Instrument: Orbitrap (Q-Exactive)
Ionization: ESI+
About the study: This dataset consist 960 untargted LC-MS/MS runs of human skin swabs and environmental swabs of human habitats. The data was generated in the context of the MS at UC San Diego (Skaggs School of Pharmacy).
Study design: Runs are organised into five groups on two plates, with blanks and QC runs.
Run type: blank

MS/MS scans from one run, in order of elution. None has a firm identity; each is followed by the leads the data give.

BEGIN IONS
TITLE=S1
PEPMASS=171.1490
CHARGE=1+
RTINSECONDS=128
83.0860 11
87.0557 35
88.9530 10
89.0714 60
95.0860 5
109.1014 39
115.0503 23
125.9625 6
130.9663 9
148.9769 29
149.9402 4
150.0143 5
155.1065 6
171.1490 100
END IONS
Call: Fragments: 109.1014 C8H13+, 89.0714 C3H9N2O+, 87.0557 C3H7N2O+, 83.0860 C6H11+. Ion C9H19N2O+, likely [M+H]+ of C9H18N2O; structure open.

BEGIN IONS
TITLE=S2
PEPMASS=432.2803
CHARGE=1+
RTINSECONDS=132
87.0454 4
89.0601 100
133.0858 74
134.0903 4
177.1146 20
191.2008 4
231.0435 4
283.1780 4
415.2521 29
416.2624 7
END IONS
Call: Peaks explained: 133.0858 C6H13O3+, 89.0601 C4H9O2+. [M+NH4]+ of C18H38O10, probably Nonaethylene glycol, OCCOCCOCCOCCOCCOCCOCCOCCOCCO.
Structure candidates for C18H38O10 [M+NH4]+, most likely first: Nonaethylene glycol, OCCOCCOCCOCCOCCOCCOCCOCCOCCO, p=87%; something else, p=13%

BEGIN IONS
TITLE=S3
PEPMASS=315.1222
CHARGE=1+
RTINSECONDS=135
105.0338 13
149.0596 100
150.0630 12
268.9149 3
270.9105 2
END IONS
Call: Likely Diethylene glycol dibenzoate, O=C(OCCOCCOC(=O)c1ccccc1)c1ccccc1 or a close isomer (C18H18O5, [M+H]+).
Structure candidates for C18H18O5 [M+H]+, most likely first: Diethylene glycol dibenzoate, O=C(OCCOCCOC(=O)c1ccccc1)c1ccccc1, p=42%; something else, p=58%

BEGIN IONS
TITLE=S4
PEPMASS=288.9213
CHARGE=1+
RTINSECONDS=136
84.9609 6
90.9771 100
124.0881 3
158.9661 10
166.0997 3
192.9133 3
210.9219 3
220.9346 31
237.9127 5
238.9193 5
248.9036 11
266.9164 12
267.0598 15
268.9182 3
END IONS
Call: Reads as inorganic or metal-containing ion.

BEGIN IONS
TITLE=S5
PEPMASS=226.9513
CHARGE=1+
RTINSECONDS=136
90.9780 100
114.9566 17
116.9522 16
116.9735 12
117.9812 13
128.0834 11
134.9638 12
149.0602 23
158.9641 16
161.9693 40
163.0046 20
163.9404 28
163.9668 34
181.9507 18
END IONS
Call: Reads as inorganic or metal-containing ion.

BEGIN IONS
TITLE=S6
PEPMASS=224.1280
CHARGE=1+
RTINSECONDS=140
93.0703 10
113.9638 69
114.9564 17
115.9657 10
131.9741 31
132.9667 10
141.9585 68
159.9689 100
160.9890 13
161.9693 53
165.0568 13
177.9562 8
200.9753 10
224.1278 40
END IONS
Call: Tentative composition C12H18NO3+. This scan alone may not settle the call. Much of the strong signal is not assigned to this ion.

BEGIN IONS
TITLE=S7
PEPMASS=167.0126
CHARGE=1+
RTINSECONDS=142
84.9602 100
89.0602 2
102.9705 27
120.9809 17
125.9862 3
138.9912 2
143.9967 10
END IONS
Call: Reads as inorganic or metal-containing ion.

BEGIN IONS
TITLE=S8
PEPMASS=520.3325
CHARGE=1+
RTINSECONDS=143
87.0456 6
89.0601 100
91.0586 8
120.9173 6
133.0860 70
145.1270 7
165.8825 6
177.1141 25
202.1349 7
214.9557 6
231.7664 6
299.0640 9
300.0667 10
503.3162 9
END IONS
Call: [M+NH4]+ of C22H46O12, probably undecaethylene glycol, OCCOCCOCCOCCOCCOCCOCCOCCOCCOCCOCCO. Likely class: Organooxygen compounds. This scan alone may not settle the call.
Structure candidates for C22H46O12 [M+NH4]+, most likely first: undecaethylene glycol, OCCOCCOCCOCCOCCOCCOCCOCCOCCOCCOCCO, p=78%; something else, p=22%

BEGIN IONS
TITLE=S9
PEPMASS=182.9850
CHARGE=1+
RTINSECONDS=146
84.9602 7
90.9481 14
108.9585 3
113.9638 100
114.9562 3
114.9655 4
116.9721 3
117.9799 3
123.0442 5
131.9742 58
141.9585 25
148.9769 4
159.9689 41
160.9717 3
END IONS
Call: Reads as inorganic or metal-containing ion.

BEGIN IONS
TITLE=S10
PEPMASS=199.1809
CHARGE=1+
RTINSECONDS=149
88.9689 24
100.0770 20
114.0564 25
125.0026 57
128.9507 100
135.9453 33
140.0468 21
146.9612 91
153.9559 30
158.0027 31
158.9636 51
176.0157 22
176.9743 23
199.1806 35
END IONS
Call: Tentative composition C11H23N2O+. The call may need more than this one scan. Much of the strong signal is not assigned to this ion.

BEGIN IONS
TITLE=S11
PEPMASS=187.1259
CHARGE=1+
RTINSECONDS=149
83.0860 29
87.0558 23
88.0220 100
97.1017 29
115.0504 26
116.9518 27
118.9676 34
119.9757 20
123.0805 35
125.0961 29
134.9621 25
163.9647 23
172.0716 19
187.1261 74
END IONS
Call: Tentative composition C9H19N2S+. The call may need more than this one scan. Much of the strong signal is not assigned to this ion.

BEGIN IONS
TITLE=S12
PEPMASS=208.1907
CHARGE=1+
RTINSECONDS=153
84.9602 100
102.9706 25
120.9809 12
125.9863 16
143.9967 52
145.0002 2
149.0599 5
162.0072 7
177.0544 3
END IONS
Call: Tentative composition C10H26NO3+. The call may need more than this one scan. Much of the strong signal is not assigned to this ion.

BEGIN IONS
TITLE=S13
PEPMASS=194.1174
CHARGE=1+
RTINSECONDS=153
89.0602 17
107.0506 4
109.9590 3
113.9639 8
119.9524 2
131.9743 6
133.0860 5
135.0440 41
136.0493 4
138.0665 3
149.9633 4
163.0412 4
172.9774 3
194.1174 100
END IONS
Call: Losses from the precursor: C3H9N to 135.0440. The ion is C11H16NO2+. This scan alone may not settle the call.

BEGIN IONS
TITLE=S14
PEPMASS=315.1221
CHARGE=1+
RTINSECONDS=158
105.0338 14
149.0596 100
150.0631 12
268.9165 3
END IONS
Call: Likely Diethylene glycol dibenzoate, O=C(OCCOCCOC(=O)c1ccccc1)c1ccccc1 or a close isomer (C18H18O5, [M+H]+).
Structure candidates for C18H18O5 [M+H]+, most likely first: Diethylene glycol dibenzoate, O=C(OCCOCCOC(=O)c1ccccc1)c1ccccc1, p=42%; something else, p=58%

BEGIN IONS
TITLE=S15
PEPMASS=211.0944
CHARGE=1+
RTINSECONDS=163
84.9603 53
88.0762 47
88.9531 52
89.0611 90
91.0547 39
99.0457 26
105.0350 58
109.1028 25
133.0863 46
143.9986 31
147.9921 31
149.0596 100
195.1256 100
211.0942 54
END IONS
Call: Tentative composition C9H16NaO4+. This scan alone may not settle the call. Much of the strong signal is not assigned to this ion.

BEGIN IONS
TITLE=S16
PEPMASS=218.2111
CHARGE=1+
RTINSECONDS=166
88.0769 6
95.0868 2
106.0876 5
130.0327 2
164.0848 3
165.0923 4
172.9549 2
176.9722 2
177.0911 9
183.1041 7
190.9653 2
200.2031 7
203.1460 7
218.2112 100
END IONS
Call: Ion C12H28NO2+, likely [M+NH4]+ of C12H24O2; structure open.

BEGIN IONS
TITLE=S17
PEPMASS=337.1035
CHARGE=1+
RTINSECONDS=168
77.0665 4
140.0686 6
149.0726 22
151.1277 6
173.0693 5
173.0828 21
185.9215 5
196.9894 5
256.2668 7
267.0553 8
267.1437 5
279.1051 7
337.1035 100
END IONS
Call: Tentative composition C18H18NaO5+. Another ion of the same compound would help confirm this.

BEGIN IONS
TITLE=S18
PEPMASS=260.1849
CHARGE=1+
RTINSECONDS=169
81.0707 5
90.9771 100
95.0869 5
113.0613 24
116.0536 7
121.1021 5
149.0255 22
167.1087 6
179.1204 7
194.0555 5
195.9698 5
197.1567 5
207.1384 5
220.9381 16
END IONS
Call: Tentative composition C13H26NO4+. Much of the strong signal is not assigned to this ion.

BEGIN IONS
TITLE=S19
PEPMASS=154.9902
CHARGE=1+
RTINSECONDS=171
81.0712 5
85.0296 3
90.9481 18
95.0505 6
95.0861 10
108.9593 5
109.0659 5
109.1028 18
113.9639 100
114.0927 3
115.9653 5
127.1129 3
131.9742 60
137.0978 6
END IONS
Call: Probably not a sample metabolite as such: iron adduct ion, FeC4H7N2O+.

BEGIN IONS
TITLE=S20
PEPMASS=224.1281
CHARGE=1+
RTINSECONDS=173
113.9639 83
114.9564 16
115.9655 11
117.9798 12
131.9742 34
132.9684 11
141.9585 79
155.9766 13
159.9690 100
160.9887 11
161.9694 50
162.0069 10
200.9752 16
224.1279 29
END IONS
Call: Tentative composition C12H18NO3+. This scan alone may not settle the call. Much of the strong signal is not assigned to this ion.

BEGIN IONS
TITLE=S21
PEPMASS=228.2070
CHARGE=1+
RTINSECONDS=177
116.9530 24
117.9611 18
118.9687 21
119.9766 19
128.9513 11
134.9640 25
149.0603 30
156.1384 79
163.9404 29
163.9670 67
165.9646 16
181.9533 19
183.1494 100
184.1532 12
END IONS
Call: Losses from the precursor: C2H7N to 183.1494. Tentative composition C12H26N3O+. This scan alone may not settle the call.

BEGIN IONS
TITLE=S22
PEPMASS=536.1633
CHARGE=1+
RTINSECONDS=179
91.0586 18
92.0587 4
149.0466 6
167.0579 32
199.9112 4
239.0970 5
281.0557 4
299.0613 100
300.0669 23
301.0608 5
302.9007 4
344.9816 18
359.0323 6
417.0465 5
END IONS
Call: Reads as siloxane background ion.

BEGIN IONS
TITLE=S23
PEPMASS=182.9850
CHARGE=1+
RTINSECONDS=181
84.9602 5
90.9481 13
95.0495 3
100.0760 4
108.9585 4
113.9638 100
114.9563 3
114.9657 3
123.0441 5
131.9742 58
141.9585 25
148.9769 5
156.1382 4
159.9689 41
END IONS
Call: Reads as inorganic or metal-containing ion.

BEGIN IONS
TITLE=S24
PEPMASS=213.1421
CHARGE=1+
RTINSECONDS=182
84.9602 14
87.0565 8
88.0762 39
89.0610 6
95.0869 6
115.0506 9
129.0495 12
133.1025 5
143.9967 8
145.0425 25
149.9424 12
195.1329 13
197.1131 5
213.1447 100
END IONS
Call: Losses from the precursor: H2O to 195.1329. No formula scored well. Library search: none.

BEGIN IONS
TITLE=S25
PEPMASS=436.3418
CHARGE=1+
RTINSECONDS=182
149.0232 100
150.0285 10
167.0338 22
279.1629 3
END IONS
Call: Ion C26H46NO4+, likely [M+NH4]+ of C26H42O4; structure open. Likely class: Benzene and substituted derivatives.
Structure candidates for C26H42O4 [M+NH4]+, most likely first: Dinonyl phthalate, CCCCCCCCCOC(=O)c1ccccc1C(=O)OCCCCCCCCC, p=10%; dinonan-2-yl benzene-1,3-dicarboxylate, CCCCCCCC(C)OC(=O)c1cccc(C(=O)OC(C)CCCCCCC)c1, p=3%; Di(2,6-dimethyl-4-heptyl) phthalate, CC(C)CC(CC(C)C)OC(=O)c1ccccc1C(=O)OC(CC(C)C)CC(C)C, p=3%; something else, p=84%

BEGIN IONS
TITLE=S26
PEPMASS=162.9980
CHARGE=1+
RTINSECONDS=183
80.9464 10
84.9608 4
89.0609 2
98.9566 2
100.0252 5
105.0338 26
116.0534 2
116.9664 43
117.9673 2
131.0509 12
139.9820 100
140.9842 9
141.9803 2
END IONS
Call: Reads as inorganic or metal-containing ion.

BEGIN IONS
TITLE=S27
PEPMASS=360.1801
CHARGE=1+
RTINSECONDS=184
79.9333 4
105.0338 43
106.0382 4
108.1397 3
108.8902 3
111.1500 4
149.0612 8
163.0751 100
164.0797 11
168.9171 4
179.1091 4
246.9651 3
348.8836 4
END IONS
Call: Tentative composition C20H26NO5+. This scan alone may not settle the call.

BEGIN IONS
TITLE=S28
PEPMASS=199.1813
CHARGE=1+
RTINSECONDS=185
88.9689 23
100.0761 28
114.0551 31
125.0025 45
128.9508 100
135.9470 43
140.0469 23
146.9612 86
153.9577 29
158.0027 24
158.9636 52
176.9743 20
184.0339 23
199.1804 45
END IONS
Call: Small ions: 100.0761 C5H10NO+. No formula scored well. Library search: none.

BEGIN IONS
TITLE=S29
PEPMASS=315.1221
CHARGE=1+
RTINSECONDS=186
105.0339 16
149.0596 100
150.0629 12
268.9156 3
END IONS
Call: Fragment formulas: 149.0596 C9H9O2+, 105.0339 C7H5O+. Likely Diethylene glycol dibenzoate, O=C(OCCOCCOC(=O)c1ccccc1)c1ccccc1 or a close isomer (C18H18O5, [M+H]+).
Structure candidates for C18H18O5 [M+H]+, most likely first: Diethylene glycol dibenzoate, O=C(OCCOCCOC(=O)c1ccccc1)c1ccccc1, p=42%; something else, p=58%
